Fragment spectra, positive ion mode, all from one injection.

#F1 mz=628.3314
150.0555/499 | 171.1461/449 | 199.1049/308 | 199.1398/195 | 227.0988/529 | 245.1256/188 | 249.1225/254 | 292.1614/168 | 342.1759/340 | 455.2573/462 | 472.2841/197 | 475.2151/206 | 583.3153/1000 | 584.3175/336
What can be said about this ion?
Unassigned. RT 4.7 min.

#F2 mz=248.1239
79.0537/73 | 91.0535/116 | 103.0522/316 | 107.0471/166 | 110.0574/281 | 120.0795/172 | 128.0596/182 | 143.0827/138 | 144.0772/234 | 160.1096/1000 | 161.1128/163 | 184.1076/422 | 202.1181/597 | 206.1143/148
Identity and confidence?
Losses from the precursor: C2H2O to 206.1143, CH2O2 to 202.1181, CH2O2 + H2O to 184.1076. By mass alone: 79.0537 C6H7+. Candidate ion formulas, none certain: C9H18N3O5+ 0.39. RT 4.8 min.

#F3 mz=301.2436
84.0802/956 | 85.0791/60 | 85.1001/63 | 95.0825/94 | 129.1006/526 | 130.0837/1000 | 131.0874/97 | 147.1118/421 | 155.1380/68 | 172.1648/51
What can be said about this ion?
By mass alone: 85.1001 C6H13+, 84.0802 C5H10N+. RT 4.9 min.

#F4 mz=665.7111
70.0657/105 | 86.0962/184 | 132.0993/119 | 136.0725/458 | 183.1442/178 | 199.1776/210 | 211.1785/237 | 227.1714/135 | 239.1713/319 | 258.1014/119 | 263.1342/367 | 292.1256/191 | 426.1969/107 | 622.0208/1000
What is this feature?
By mass alone: 86.0962 C5H12N+, 70.0657 C4H8N+. RT 5.0 min.

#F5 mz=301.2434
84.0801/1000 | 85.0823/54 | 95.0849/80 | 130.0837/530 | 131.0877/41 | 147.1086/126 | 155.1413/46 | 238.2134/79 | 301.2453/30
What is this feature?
By mass alone: 95.0849 C7H11+, 84.0801 C5H10N+. RT 5.0 min.

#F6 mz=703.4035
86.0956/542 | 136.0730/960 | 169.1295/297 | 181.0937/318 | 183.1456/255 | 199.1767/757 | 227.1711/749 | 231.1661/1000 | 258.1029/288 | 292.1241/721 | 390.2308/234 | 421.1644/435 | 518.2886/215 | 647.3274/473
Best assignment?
By mass alone: 86.0956 C5H12N+. RT 5.1 min.

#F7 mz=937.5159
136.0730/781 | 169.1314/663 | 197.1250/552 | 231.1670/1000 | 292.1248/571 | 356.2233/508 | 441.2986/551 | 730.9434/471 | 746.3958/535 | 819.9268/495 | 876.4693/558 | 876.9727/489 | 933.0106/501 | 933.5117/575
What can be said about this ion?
Unknown. RT 5.2 min.

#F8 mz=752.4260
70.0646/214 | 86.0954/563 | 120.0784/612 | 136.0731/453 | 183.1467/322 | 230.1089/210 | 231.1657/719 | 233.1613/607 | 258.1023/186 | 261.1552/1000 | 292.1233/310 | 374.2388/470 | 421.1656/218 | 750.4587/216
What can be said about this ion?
By mass alone: 86.0954 C5H12N+, 70.0646 C4H8N+. RT 5.3 min.

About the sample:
Source given for the study: food metagenome
Mass spectrometer: maXis
Sample: setting: solid material, frozen; method: C18 reverse phase UHPLC, ESI positive, Bruker maXis impact HD; material: Cheese_goat_semi_hard_or_soft; extract: ethanol-water (19:1)
Title: GFOP - Food - Beverage - Data set 1
Tags: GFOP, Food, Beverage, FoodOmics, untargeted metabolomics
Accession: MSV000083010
